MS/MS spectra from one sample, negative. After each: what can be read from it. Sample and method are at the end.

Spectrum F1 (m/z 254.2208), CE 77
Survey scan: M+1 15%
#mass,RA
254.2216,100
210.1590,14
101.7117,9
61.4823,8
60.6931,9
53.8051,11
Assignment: Composition C16H29O2-; not identified further. What was isolated is the M+1 isotope of that ion. Retention 2.4 min.

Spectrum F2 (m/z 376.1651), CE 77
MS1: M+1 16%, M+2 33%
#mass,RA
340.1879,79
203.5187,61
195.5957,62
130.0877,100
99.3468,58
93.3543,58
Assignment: Composition C16H27ClN3O5-; not identified further. This ion alone may not settle the call. Much of the strong signal is not assigned to this ion. Retention 2.4 min.

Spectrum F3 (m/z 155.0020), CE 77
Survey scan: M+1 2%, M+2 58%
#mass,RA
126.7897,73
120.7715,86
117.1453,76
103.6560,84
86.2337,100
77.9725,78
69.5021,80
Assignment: Best ion formula, uncertain: C3H7O5S-. A better scan would help confirm this. Much of the strong signal is not assigned to this ion. Retention 2.4 min.

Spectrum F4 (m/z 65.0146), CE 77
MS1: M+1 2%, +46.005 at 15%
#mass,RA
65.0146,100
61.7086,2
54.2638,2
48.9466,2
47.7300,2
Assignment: Composition C3HN2-; not identified further. May be an in-source fragment. Retention 2.4 min.

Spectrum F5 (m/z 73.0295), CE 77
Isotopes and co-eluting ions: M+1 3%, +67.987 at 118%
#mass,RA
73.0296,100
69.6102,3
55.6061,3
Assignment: Best ion formula, uncertain: C3H5O2-. A better scan would help confirm this. Retention 2.4 min.

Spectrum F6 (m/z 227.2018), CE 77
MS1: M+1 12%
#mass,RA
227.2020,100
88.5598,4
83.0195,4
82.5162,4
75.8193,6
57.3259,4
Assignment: Composition C14H27O2-; not identified further. A better scan would help confirm this. Retention 2.4 min.

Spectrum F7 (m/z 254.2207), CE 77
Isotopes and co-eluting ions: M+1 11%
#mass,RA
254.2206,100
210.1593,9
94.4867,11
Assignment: Composition C16H29O2-; not identified further. What was isolated is the M+1 isotope of that ion. Retention 2.4 min.

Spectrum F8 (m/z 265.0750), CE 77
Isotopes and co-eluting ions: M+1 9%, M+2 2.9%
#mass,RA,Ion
220.1871,5,
104.9588,5,
96.9599,31,HO4S-
79.9579,9,
59.0139,100,C2H3O2-
Assignment: C10H17O6S-; most likely C10H18O6S as [M-H]-. No structure assigned. A better scan would help confirm this. Retention 2.4 min.

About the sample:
Species: Escherichia coli
Acquired on: Thermo Orbitrap Exploris 240
Preparation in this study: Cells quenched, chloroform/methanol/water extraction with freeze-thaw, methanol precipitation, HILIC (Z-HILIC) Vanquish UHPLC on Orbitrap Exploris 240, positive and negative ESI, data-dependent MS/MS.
Strain: clinical isolate
Material: bacterial cell pellet
Dose: 4x MIC
Time: 2 h
Sample: timepoint: 2h
Data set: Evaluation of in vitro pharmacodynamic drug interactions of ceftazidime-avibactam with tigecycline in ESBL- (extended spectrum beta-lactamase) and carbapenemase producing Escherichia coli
